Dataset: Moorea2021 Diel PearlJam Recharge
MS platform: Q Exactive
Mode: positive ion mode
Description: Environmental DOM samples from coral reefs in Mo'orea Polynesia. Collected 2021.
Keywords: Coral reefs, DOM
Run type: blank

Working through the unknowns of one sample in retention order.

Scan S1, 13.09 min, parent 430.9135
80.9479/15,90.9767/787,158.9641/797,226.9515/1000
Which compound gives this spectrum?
Reads as inorganic or metal-containing ion. Confidence 0.80.

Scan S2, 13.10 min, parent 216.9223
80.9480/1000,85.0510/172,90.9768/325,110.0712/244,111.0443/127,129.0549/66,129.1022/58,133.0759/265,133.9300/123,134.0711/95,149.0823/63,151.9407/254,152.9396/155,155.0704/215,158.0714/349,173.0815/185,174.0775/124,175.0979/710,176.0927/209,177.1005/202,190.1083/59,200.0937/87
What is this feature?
Probably not a sample metabolite as such: salt cluster ion, C2H2O4ClNa4+. This scan alone may not settle the call. Confidence 0.95.

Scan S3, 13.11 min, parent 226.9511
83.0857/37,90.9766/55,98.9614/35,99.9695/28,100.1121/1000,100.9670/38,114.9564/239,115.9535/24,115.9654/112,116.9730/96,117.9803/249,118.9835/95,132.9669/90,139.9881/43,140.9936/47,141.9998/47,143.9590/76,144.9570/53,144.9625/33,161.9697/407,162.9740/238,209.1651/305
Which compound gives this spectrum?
Reads as inorganic or metal-containing ion. Confidence 0.80.

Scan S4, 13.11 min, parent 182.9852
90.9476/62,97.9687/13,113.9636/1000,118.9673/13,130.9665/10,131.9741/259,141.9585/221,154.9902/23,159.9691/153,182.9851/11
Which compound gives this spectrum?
Reads as inorganic or metal-containing ion. Confidence 0.80.

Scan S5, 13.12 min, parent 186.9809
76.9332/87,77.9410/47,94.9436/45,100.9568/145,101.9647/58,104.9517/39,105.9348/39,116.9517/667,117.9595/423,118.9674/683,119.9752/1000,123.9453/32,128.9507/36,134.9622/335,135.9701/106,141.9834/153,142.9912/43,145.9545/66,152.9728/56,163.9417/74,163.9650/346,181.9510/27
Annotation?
Reads as inorganic or metal-containing ion. Confidence 0.80.

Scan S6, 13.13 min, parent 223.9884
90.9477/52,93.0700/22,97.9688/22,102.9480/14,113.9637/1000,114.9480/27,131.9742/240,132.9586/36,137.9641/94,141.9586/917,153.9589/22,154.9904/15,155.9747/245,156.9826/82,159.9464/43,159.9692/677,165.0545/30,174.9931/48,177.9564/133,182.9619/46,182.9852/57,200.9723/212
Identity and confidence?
Reads as inorganic or metal-containing ion. Confidence 0.80.

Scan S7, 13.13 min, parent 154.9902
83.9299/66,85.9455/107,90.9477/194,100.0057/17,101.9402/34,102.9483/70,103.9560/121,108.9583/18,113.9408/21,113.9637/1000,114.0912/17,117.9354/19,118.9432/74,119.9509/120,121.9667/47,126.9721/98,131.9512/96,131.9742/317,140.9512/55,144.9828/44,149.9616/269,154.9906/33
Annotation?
Reads as inorganic or metal-containing ion. Confidence 0.80.

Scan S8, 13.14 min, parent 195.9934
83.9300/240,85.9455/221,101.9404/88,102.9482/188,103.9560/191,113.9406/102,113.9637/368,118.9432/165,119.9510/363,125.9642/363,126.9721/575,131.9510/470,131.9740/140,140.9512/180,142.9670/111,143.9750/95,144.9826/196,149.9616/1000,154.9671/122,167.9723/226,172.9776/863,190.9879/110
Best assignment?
Reads as inorganic or metal-containing ion. Confidence 0.80.

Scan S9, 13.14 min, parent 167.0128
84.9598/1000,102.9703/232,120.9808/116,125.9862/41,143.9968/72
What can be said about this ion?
Reads as inorganic or metal-containing ion. Confidence 0.80.

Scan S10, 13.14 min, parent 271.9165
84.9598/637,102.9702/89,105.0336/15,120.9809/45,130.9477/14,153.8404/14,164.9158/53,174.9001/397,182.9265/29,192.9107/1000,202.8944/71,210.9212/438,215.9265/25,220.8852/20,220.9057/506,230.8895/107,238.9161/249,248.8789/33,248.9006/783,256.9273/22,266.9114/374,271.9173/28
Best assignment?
Reads as inorganic or metal-containing ion. Confidence 0.80.

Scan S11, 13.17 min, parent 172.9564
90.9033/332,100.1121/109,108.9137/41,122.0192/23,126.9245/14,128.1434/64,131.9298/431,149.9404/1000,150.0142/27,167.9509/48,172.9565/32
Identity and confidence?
Reads as inorganic or metal-containing ion. Confidence 0.80.

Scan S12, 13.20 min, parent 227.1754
83.0857/43 = C6H11+,84.9598/41,90.9767/19,100.1121/1000 = C6H14N+,114.9563/26,115.9646/14,116.9721/21,117.9800/38,132.9670/19,139.0866/19,139.9880/10,143.9594/11,143.9966/10,144.9918/12,161.9698/57,162.0074/23,162.9740/33,163.0028/29,209.1650/342 = C12H21N2O+ (H2O lost),227.1755/530 = precursor
Best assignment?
Likely formula C12H22N2O2 ([M+H]+, ion C12H23N2O2+). This scan alone may not settle the call. Confidence 0.86.
Chance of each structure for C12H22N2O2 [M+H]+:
40% 1,8-diazacyclotetradecane-2,7-dione, O=C1CCCCC(=O)NCCCCCCN1
60% other

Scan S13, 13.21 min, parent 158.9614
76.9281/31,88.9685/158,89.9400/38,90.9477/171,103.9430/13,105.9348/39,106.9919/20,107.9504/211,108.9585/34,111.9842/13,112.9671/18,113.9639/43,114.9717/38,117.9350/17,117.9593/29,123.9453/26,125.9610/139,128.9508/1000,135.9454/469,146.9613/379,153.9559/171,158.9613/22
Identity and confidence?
Reads as inorganic or metal-containing ion. Confidence 0.80.

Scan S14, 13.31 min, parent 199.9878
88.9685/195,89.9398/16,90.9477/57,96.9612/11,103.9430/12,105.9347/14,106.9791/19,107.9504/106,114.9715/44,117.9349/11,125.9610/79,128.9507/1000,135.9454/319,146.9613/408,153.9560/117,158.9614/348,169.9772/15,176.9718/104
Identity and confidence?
Reads as inorganic or metal-containing ion. Confidence 0.80.

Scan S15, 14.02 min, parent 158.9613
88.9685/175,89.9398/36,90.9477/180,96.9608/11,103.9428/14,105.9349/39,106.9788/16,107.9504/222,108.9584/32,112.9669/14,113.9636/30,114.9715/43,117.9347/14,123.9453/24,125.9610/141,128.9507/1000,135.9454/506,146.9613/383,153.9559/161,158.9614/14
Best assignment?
Reads as inorganic or metal-containing ion. Confidence 0.80.

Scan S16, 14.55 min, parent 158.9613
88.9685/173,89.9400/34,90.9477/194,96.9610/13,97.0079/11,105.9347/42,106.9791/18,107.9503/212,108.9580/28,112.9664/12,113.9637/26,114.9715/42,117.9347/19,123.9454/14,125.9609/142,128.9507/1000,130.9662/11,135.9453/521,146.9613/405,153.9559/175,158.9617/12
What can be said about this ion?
Reads as inorganic or metal-containing ion. Confidence 0.80.
